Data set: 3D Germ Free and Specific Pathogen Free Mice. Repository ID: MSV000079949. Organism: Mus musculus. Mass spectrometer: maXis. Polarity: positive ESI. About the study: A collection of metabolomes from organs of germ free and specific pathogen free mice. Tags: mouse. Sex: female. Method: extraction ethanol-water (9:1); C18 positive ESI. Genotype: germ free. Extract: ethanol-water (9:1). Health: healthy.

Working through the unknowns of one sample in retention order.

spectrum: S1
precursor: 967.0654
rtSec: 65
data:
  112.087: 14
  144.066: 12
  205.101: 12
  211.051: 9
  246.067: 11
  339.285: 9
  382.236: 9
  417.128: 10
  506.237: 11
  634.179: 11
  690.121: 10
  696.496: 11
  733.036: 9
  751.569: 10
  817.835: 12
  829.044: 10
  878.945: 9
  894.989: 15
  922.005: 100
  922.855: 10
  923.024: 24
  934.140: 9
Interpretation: Neutral losses: C2H7N to 922.005. Low-mass fragments fit 144.066 C6H10NO3+.

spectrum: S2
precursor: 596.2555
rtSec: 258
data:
  50.006: 12
  106.065: 10  # C7H8N+
  126.020: 10
  159.116: 14
  163.166: 10
  183.108: 12
  208.063: 18  # C7H14NO4S+
  215.140: 10
  222.144: 10  # C14H22S+•
  227.182: 14  # C14H27S+
  271.975: 10
  295.205: 14  # C21H27O+
  319.242: 17  # C24H31+
  337.253: 42  # C24H33O+
  338.258: 15
  462.265: 47
  463.271: 27  # C23H43O7S+
  480.279: 13
  554.244: 100  # C24H44NO9S2+ loss of C2H2O
  555.242: 14
  556.249: 11
  572.248: 16
Interpretation: Tentative composition C26H46NO10S2+. Estimated probability 0.87.
Ranked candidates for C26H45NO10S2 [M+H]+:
3-Sulfocholyltaurine, CC(CCC(=O)NCCS(=O)(=O)O)C1CCC2C3C(O)CC4CC(OS(=O)(=O)O)CCC4(C)C3CC(O)C12C, p=0.10
CC(CCC(=O)NCCS(=O)(=O)O)C1CCC2C3C(OS(=O)(=O)O)CC4CC(O)CCC4(C)C3CC(O)C12C, p=0.09
CC(CCC(=O)NCCS(=O)(=O)O)C1CCC2C3C(OS(=O)(=O)O)C(O)C4CC(O)CCC4(C)C3CCC12C, p=0.05
none of these, p=0.76

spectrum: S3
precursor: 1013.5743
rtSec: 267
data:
  158.963: 9
  341.088: 8
  450.259: 11
  452.279: 10  # C28H38NO4+
  460.258: 17  # C19H42NO9S+
  462.263: 21  # C29H36NO4+
  464.267: 10
  478.263: 15
  479.265: 12
  480.275: 42
  481.280: 24
  496.273: 100
  497.276: 48
  498.236: 10
  498.285: 86
  499.292: 26
  500.293: 23  # C36H38NO+
  516.303: 10
  762.200: 9
  814.445: 8
  886.549: 10
  887.545: 11
Interpretation: Tentative composition C52H89N2O13S2+. Another ion of the same compound would help confirm this. Estimated probability 0.70.

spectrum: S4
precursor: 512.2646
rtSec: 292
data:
  126.022: 100  # C2H8NO3S+
  145.100: 21
  149.102: 23
  159.119: 21
  171.112: 31
  199.148: 19  # C15H19+
  201.159: 21
  208.069: 23
  209.136: 33  # C13H21S+
  211.144: 19
  213.166: 22  # C13H25S+
  215.140: 19
  227.144: 40  # C16H19O+
  229.160: 31  # C16H21O+
  253.115: 24
  262.110: 25  # C11H20NO4S+
  319.243: 32  # C24H31+
  337.250: 59
  351.222: 21
  369.242: 34  # C24H33O3+
  462.266: 72
  480.271: 21
Interpretation: Tentative composition C26H42NO7S+. Likely class: Steroids and steroid derivatives. Estimated probability 0.56.

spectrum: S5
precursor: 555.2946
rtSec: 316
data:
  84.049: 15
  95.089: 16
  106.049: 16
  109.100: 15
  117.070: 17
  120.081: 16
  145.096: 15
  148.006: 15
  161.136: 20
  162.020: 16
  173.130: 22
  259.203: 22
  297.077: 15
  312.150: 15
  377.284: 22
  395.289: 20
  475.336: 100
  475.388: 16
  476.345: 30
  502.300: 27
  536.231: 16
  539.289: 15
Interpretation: Low-mass fragments fit 145.096 C6H13N2O2+, 120.081 C8H10N+, 117.070 C9H9+, 106.049 C3H8NO3+.

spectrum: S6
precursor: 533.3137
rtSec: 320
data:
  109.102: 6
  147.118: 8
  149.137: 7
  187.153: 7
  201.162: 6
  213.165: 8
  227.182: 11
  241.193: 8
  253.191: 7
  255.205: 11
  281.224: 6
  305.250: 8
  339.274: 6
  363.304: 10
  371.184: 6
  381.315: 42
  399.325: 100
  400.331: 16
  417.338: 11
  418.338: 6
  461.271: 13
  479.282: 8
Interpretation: Low-mass fragments fit 147.118 C11H15+, 109.102 C8H13+.

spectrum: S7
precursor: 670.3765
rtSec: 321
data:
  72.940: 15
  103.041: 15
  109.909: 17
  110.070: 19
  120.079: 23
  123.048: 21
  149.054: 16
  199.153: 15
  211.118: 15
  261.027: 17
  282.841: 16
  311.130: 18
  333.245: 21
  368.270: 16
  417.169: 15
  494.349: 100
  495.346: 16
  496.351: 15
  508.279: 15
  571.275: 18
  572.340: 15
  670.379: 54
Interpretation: Low-mass fragments fit 110.070 C5H8N3+.

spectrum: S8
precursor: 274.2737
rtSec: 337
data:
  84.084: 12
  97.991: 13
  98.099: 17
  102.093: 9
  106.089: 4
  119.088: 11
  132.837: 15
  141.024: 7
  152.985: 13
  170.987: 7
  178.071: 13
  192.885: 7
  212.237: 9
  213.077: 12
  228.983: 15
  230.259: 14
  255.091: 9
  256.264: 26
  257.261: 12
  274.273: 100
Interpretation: The ion is C16H36NO2+.

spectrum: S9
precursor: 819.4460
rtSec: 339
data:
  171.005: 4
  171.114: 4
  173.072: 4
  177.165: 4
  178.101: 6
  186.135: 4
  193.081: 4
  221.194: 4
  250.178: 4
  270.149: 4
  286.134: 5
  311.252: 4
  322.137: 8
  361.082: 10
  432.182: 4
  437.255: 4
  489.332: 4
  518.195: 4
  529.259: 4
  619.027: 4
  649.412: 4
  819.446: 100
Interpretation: Tentative composition C42H68NaO14+. Another ion of the same compound would help confirm this.

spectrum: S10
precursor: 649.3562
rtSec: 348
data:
  110.070: 9
  141.014: 9
  149.136: 10
  177.166: 9
  189.165: 13
  201.166: 11
  205.244: 9
  249.220: 9
  336.169: 10
  339.270: 9  # C24H35O+
  413.256: 11
  441.301: 11  # C28H41O4+
  470.197: 9
  471.308: 19
  473.324: 100  # C27H46NaO5+
  474.326: 27
  475.328: 14
  477.310: 9
  491.341: 9
  555.258: 9
  647.310: 10
  649.350: 28  # C33H54NaO11+ precursor
Interpretation: Tentative composition C33H54NaO11+. Estimated probability 0.87.

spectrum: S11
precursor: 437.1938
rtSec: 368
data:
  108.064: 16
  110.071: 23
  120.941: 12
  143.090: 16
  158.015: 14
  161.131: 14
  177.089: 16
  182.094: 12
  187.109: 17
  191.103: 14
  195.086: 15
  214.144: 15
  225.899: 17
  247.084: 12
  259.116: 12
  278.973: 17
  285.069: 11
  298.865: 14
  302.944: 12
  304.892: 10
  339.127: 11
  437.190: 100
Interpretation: Tentative composition C24H30NaO6+. Another ion of the same compound would help confirm this.

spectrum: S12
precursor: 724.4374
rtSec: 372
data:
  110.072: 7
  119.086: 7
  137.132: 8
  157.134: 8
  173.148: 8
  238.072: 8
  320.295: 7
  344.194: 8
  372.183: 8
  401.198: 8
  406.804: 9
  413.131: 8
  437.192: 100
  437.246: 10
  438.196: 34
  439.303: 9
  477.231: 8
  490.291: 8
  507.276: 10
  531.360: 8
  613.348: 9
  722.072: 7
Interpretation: Low-mass fragments fit 157.134 C8H17N2O+, 137.132 C10H17+, 119.086 C9H11+.

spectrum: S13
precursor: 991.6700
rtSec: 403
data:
  140.944: 14
  143.078: 16
  184.073: 95  # C5H15NO4P+
  185.073: 12
  200.133: 16
  217.066: 14
  228.133: 13
  233.187: 15  # C11H25N2O3+
  277.150: 13
  278.187: 13  # C13H29NO3P+
  288.857: 12
  405.210: 13
  459.163: 14
  472.337: 14
  496.167: 12
  496.339: 100  # C24H51NO7P+
  497.346: 18
  510.351: 12
  518.328: 24
  895.239: 14
  987.565: 12
  991.683: 33  # C48H101N2O14P2+ precursor
Interpretation: The ion is C48H101N2O14P2+. A better scan would help confirm this. Estimated probability 0.95.

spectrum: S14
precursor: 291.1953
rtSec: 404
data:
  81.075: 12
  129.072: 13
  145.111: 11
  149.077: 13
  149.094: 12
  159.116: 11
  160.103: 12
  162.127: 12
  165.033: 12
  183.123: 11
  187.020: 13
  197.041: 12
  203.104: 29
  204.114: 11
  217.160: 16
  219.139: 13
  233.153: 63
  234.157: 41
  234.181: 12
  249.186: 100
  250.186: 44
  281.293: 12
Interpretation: The ion is C18H27O3+. Much of the strong signal is not assigned to this ion.

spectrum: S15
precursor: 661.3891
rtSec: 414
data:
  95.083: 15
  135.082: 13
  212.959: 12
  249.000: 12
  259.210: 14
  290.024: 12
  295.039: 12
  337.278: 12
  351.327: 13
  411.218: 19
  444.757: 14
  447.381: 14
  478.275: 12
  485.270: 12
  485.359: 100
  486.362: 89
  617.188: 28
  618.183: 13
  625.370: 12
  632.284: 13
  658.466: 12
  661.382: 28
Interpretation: Neutral losses: 2 H2O to 625.370, C6H8O6 to 485.359.

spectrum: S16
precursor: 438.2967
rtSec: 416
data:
  84.083: 5
  95.060: 5
  95.089: 6
  110.030: 5
  113.001: 5  # CH6O4P+
  140.067: 5
  142.022: 5
  155.010: 6  # C3H8O5P+
  171.138: 5  # C10H19O2+
  179.973: 6
  188.103: 6
  198.053: 5  # C5H13NO5P+
  230.191: 5  # C16H24N+
  264.278: 6
  266.284: 100  # C18H36N+
  267.290: 22
  284.293: 23
  285.295: 19
  286.299: 5
  296.026: 5
  364.258: 10
  438.302: 9  # C21H45NO6P+ precursor
Interpretation: Probably LPE O-16:1, C21H44NO6P, as [M+H]+. Estimated probability 0.74.

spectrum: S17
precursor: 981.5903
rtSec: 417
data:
  104.111: 13
  258.094: 12  # C9H17NNaO6+
  339.281: 11
  448.172: 10
  460.258: 10
  480.308: 19
  496.337: 11
  497.341: 14
  502.290: 100
  502.367: 14
  503.291: 32
  504.306: 13
  508.763: 11
  518.322: 12
  520.796: 13
  541.332: 12
  544.333: 49
  544.435: 10
  545.336: 17
  546.355: 13
  621.429: 11
  833.441: 11
Interpretation: Tentative composition C46H92N2NaO14P2+. Another ion of the same compound would help confirm this. Estimated probability 0.68.

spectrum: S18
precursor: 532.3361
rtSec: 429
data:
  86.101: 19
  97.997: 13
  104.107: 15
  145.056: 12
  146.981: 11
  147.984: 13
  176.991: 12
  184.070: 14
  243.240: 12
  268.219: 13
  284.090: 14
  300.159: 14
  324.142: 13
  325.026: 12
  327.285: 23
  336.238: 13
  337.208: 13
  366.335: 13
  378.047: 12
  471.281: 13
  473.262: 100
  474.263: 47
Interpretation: Tentative composition C25H52NNaO7P+.

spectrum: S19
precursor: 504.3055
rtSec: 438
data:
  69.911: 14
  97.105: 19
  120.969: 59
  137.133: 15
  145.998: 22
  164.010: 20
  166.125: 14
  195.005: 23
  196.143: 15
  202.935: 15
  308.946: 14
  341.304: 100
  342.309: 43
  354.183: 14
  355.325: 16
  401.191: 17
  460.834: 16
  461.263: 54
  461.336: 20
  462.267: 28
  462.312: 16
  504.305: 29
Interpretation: A weak lead: LPE 18:0, C23H48NO7P, [M+Na]+.

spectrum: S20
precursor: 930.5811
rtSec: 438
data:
  158.921: 3
  216.062: 5
  286.279: 3
  292.678: 3
  294.889: 4
  310.311: 3
  341.063: 4
  341.261: 4
  341.305: 100  # C21H41O3+
  341.386: 3
  342.307: 34
  396.269: 3
  421.231: 4
  464.326: 7
  464.396: 3
  482.324: 29
  483.169: 3
  483.326: 11
  505.297: 3
  591.361: 5
  706.575: 4
  733.387: 3
Interpretation: Tentative composition C50H76N9O8+. Estimated probability 0.52.
Ranked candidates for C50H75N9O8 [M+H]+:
CCC(C)C(NC(=O)C(CC(O)C(CC(C)C)NC(=O)C(Cc1cnc[nH]1)N(C)C(=O)C(Cc1ccccc1)NC(=O)C1CCCN1C(=O)OC(C)(C)C)C(C)C)C(=O)NCc1ccccn1, p=0.50
none of these, p=0.50

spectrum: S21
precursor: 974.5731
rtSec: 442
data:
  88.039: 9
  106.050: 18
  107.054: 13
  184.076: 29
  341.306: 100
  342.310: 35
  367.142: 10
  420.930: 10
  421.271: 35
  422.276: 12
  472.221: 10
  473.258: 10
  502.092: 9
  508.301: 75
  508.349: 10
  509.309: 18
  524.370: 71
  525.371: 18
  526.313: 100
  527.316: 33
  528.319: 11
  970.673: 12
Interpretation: Low-mass fragments fit 106.050 C3H8NO3+, 88.039 C3H6NO2+.

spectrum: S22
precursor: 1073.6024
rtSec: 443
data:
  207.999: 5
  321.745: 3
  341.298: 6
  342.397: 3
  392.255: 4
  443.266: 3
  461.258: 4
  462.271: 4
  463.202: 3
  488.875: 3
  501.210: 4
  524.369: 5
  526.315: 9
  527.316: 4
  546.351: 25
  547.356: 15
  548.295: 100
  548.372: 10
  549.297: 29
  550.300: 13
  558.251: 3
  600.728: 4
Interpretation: The ion is C48H96N2NaO18P2+. Another ion of the same compound would help confirm this. Much of the strong signal is not assigned to this ion.
